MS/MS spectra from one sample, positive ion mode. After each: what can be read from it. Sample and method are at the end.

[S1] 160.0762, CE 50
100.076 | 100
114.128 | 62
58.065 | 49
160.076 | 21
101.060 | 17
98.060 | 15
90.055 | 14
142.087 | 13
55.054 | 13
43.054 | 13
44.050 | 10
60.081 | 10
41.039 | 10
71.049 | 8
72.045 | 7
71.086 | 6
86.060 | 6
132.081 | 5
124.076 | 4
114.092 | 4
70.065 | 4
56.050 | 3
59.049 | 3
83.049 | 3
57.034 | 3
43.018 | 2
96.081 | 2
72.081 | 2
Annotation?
Ion formula C10H10NO+; adduct and structure open.

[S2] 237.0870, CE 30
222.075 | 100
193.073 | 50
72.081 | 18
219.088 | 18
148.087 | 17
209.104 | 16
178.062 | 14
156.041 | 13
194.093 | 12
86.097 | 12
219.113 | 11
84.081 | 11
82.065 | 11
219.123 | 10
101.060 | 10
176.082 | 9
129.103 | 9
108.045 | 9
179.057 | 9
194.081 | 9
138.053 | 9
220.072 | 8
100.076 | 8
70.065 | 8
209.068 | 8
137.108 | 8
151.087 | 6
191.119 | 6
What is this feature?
Ion formula probably C11H13N2O4+. This scan alone may not settle the call.

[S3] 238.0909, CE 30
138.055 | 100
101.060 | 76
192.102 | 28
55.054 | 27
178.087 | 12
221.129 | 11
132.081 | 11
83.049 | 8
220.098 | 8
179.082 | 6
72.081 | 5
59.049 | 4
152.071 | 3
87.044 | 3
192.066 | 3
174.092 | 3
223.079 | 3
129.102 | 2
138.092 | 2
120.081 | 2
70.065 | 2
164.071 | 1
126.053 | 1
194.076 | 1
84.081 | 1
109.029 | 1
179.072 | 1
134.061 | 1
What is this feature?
Ion formula probably C11H13N2O4+. The selected precursor is its M+1 isotope peak. Estimated probability 0.80.

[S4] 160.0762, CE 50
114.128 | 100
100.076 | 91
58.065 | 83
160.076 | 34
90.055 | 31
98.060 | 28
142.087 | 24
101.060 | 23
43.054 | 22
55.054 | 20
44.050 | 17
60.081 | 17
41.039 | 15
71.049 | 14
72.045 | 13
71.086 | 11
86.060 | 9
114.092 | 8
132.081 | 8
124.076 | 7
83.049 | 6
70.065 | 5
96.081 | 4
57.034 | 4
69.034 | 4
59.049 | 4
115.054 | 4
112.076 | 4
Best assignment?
Ion formula C10H10NO+; adduct and structure open.

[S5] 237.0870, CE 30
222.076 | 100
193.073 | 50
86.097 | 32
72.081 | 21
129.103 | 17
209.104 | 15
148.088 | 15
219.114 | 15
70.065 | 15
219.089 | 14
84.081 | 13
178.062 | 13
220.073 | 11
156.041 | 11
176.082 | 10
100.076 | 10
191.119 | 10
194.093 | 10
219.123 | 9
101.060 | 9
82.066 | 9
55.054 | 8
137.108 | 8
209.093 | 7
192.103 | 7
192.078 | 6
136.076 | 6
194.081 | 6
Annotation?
Ion formula probably C11H13N2O4+. This scan alone may not settle the call.

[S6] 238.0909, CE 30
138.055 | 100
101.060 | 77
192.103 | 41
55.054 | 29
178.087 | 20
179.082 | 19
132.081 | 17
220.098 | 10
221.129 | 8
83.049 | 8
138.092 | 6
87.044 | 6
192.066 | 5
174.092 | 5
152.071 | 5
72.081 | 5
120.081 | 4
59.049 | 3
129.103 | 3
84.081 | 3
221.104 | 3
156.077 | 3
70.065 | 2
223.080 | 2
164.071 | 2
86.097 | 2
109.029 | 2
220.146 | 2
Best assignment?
Ion formula probably C11H13N2O4+. The selected precursor is its M+1 isotope peak. Estimated probability 0.77.

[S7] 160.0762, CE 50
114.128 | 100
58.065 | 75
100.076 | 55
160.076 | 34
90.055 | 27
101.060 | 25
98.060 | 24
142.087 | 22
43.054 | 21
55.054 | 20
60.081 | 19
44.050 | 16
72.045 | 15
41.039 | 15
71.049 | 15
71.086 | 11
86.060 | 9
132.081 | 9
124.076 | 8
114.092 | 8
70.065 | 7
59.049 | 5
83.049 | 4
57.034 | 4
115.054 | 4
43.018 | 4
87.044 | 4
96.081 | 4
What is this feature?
Ion formula C10H10NO+; adduct and structure open.

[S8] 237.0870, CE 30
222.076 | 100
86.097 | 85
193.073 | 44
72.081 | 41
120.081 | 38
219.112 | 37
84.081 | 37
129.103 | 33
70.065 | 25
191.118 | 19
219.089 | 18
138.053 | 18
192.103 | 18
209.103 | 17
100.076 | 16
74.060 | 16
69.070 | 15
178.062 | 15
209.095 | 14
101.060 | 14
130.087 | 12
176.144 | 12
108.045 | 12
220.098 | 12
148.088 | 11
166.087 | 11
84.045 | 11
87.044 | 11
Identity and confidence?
Ion formula probably C11H13N2O4+. This scan alone may not settle the call.

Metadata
Acquired on: Thermo Orbitrap Exploris 480
Study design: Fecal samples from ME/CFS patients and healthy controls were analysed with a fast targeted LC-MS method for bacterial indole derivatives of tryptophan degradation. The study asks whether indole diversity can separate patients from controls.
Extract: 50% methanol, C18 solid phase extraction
Material: feces
Clinical group: healthy control
Sample metadata: sample source: Fecal sample; condition: Control
Title: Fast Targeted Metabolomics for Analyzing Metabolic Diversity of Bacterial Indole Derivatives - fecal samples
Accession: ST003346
